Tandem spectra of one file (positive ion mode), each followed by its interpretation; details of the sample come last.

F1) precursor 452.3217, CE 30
m/z 89.0598 : 58% = C4H9O2+; 99.0438 : 23% = C5H7O2+; 119.0853 : 100% = C9H11+; 145.1224 : 76% = C8H17O2+; 155.0710 : 69%; 161.1540 : 23% = C9H21O2+; 163.1330 : 92% = C8H19O3+; 217.1070 : 35% = C10H17O5+; 255.1592 : 31%; 279.0571 : 23%; 317.1967 : 53%; 395.1386 : 26%; 449.9807 : 30%
Identity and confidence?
[M+NH4]+ of C22H42O8; a weak lead is Bis[2-(2-butoxyethoxy)ethyl] hexandioate, CCCCOCCOCCOC(=O)CCCCC(=O)OCCOCCOCCCC or something close to it. A better scan would help confirm this. The spectrum may be mixed. tR 1.7 min.
Possible structures for C22H42O8 [M+NH4]+ (probability): Bis[2-(2-butoxyethoxy)ethyl] hexandioate, CCCCOCCOCCOC(=O)CCCCC(=O)OCCOCCOCCCC, p=22%; bis[2-[2-(2-methylpropoxy)ethoxy]ethyl] hexanedioate, CC(C)COCCOCCOC(=O)CCCCC(=O)OCCOCCOCC(C)C, p=3%; something else, p=75%

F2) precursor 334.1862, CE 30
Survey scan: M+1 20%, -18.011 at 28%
m/z 57.0333 : 35% = C3H5O+; 97.0647 : 100% = C6H9O+; 99.0439 : 44% = C5H7O2+; 101.0595 : 64% = C5H9O2+; 111.0805 : 34% = C7H11O+; 113.0598 : 63% = C6H9O2+; 114.0808 : 20%; 115.0750 : 29% = C6H11O2+; 123.1175 : 28% = C9H15+; 131.0713 : 27%
Identity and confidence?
C15H28NO7+; most likely C15H24O7 as [M+NH4]+. No structure assigned. tR 1.7 min.

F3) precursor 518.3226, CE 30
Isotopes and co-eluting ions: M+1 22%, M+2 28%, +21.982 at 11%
m/z 60.0200 : 2%; 84.0786 : 2%; 86.0962 : 2%; 132.9259 : 2%; 146.0314 : 2%; 184.0423 : 2%; 184.0522 : 4%; 184.0733 : 100% = C5H15NO4P+; 201.1000 : 2%; 475.8136 : 2%; 492.5794 : 2%
What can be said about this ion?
A weak lead: LPC 18:3, C26H48NO7P, [M+H]+. tR 1.7 min.

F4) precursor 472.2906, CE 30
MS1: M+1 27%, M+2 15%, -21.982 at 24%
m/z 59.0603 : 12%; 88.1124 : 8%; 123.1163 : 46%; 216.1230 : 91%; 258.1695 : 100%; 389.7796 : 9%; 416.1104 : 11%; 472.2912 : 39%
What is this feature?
Formula candidates: C24H42NO8+ (68% of fragment height). If C24H42NO8+: fragment formulas: 258.1695 C13H24NO4+, 216.1230 C10H18NO4+, 123.1163 C9H15+. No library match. tR 1.7 min.

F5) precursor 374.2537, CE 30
m/z 74.0967 : 76% = C4H12N+; 88.1121 : 100% = C5H14N+; 113.0965 : 62% = C7H13O+; 169.0863 : 90% = C9H13O3+; 205.9626 : 53%; 311.7363 : 48%
Best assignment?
Best ion formula, uncertain: C19H36NO6+. A better scan would help confirm this. The spectrum may be mixed. tR 1.7 min.

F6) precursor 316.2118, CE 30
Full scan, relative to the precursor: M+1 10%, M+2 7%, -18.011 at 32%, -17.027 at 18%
m/z 58.9344 : 21%; 69.0692 : 21% = C5H9+; 99.8596 : 24%; 102.0913 : 62% = C5H12NO+; 111.0439 : 24% = C6H7O2+; 216.1224 : 35% = C10H18NO4+; 316.2123 : 100% = C16H30NO5+ precursor
What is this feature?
Composition C16H30NO5+; not identified further. A better scan would help confirm this. tR 1.7 min.
Possible structures for C16H29NO5 [M+H]+ (probability): COC(=O)CCC(=O)OCCN1C(C)(C)CC(O)CC1(C)C, p=31%; something else, p=69%

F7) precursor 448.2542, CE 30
m/z 59.0607 : 28%; 67.0542 : 23% = C5H7+; 85.0281 : 60% = C4H5O2+; 88.1119 : 100% = C5H14N+; 100.9703 : 17%; 115.0751 : 24% = C6H11O2+
Annotation?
Best ion formula, uncertain: C21H38NO9+. Another ion of the same compound would help confirm this. The spectrum may be mixed. tR 1.7 min.

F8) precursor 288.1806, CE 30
m/z 73.9702 : 11%; 88.0759 : 36% = C4H10NO+; 97.0644 : 18% = C6H9O+; 106.0862 : 100% = C4H12NO2+; 113.0601 : 16% = C6H9O2+; 117.8610 : 10%; 139.9837 : 13%; 205.9239 : 13%; 227.2020 : 20%; 269.8145 : 12%
Identity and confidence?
Composition C14H26NO5+; not identified further. A better scan would help confirm this. The spectrum may be mixed. tR 1.7 min.

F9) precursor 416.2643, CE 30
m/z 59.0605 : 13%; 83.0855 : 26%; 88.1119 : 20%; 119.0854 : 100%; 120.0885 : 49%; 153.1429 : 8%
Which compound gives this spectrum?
Small ions: 119.0854 C9H11+, 88.1119 C5H14N+, 83.0855 C6H11+, 59.0605 C2H7N2+. No confident formula. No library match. The spectrum may be mixed. tR 1.7 min.

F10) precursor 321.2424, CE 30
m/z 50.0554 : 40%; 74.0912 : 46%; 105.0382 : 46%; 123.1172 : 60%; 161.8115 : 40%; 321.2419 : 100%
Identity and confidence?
Best ion formula, uncertain: C20H33O3+. Some main peaks are unassigned, so the spectrum may be mixed. The spectrum may be mixed. tR 1.7 min.

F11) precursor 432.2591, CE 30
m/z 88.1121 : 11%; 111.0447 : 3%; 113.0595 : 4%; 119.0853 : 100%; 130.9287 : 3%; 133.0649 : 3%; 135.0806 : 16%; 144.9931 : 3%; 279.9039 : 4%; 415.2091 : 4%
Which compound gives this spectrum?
Small ions: 135.0806 C9H11O+, 119.0853 C9H11+, 88.1121 C5H14N+. No confident formula. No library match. The spectrum may be mixed. tR 1.7 min.

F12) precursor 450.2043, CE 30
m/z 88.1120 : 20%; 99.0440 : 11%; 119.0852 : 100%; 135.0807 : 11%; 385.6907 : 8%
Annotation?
Small ions: 119.0852 C9H11+, 99.0440 C5H7O2+, 88.1120 C5H14N+. Formula candidates: C23H33NO6P+ (88% of fragment height). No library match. The spectrum may be mixed. tR 1.7 min.

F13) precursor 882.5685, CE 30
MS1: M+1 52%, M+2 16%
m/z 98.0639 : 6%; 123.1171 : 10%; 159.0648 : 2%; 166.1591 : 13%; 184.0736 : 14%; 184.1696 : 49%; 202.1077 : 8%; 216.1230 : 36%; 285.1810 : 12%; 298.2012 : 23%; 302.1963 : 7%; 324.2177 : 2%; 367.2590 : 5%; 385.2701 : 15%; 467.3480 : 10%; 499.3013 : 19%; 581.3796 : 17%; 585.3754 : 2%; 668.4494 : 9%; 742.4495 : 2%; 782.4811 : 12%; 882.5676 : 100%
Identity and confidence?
Small ions: 166.1591 C11H20N+, 123.1171 C9H15+. No confident formula. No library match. tR 1.7 min.

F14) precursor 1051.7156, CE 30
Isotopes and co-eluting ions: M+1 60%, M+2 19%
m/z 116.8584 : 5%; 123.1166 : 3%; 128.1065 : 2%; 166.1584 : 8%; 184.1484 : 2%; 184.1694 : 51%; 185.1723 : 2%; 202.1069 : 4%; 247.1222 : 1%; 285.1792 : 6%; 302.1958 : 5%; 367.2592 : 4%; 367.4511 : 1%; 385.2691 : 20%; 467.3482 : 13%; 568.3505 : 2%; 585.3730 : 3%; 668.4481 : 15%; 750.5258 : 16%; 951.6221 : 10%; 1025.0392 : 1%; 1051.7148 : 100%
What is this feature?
Small ions: 166.1584 C11H20N+, 123.1166 C9H15+. No confident formula. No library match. tR 1.7 min.

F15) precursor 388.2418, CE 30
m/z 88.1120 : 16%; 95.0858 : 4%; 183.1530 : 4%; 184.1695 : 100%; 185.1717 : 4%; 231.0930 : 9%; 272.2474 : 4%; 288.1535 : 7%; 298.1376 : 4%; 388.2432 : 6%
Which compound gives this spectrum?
Formula candidates: C22H34N3OS+ (70% of fragment height). If right, neutral C22H33N3OS, [M+H]+. If C22H34N3OS+: fragments: 184.1695 C11H22NO+, 95.0858 C7H11+, 88.1120 C5H14N+. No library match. The spectrum may be mixed. tR 1.7 min.

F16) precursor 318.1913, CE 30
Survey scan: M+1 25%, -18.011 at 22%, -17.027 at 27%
m/z 97.0648 : 71% = C6H9O+; 99.0440 : 100% = C5H7O2+; 101.0594 : 60% = C5H9O2+; 113.0597 : 47% = C6H9O2+; 115.0753 : 52% = C6H11O2+; 117.9318 : 21%; 157.0863 : 37% = C8H13O3+; 249.9180 : 24%
What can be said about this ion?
C15H28NO6+; most likely C15H24O6 as [M+NH4]+. No structure assigned. tR 1.7 min.

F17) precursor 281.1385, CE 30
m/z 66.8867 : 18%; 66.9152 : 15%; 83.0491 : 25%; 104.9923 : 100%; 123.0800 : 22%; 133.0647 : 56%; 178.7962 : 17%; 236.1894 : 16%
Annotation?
Small ions: 123.0800 C8H11O+, 83.0491 C5H7O+. No confident formula. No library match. The spectrum may be mixed. tR 1.7 min.

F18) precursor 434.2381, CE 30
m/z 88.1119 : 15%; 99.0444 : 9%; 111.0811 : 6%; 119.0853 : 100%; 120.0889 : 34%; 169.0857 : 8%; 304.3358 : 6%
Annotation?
Small ions: 169.0857 C9H13O3+, 119.0853 C9H11+, 88.1119 C5H14N+. No confident formula. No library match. The spectrum may be mixed. tR 1.7 min.

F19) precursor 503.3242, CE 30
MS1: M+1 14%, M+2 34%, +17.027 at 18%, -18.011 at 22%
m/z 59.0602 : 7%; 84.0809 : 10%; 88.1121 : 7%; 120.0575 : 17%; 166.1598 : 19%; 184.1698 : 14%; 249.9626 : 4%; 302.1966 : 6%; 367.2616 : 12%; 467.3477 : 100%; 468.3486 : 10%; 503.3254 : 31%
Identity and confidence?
Neutral losses: HCl to 467.3477. Small ions: 88.1121 C5H14N+, 84.0809 C5H10N+, 59.0602 C2H7N2+. Formula candidates: C26H48ClN2O5+ (69% of fragment height). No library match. tR 1.7 min.

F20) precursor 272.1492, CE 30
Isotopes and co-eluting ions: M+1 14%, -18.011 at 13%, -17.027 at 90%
m/z 74.0318 : 34%; 111.0438 : 89% = C6H7O2+; 167.1064 : 100% = C10H15O2+; 209.1169 : 70% = C12H17O3+ (loss of CH5NO2); 255.1235 : 78%
Best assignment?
Best ion formula, uncertain: C13H22NO5+. tR 1.7 min.

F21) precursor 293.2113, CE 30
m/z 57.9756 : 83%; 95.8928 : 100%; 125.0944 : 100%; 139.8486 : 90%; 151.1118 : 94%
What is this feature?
Best ion formula, uncertain: C18H29O3+. A better scan would help confirm this. Some main peaks are unassigned, so the spectrum may be mixed. The spectrum may be mixed. tR 1.7 min.

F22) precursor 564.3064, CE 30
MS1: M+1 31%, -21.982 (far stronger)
m/z 86.0962 : 19% = C5H12N+; 95.0853 : 3%; 97.0643 : 2%; 99.0441 : 2%; 104.1067 : 59% = C5H14NO+; 113.0604 : 1%; 146.9817 : 51% = C2H5NaO4P+; 201.1644 : 2%; 302.0815 : 2%; 359.2580 : 8% = C23H35O3+; 381.2415 : 16% = C25H33O3+; 434.9507 : 2%; 437.1913 : 2%; 452.8412 : 2%; 461.2085 : 2%; 505.1584 : 1%; 505.2321 : 100% = C25H39NaO7P+ (loss of C3H9N); 506.2344 : 4%; 564.3106 : 9% = C28H48NNaO7P+ precursor
Identity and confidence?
Probably LPC 20:5, C28H48NO7P, as [M+Na]+. tR 1.7 min.

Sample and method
Species: Caenorhabditis elegans
MS platform: Thermo Orbitrap ID-X Tribrid
Material: whole worms (day 1 adults)
Medium: NGM plates with OP50, 51 mM NaCl
Genotype: wild type
Time: day 1 adult
Method: positive mode lipidomics, C18
Sample: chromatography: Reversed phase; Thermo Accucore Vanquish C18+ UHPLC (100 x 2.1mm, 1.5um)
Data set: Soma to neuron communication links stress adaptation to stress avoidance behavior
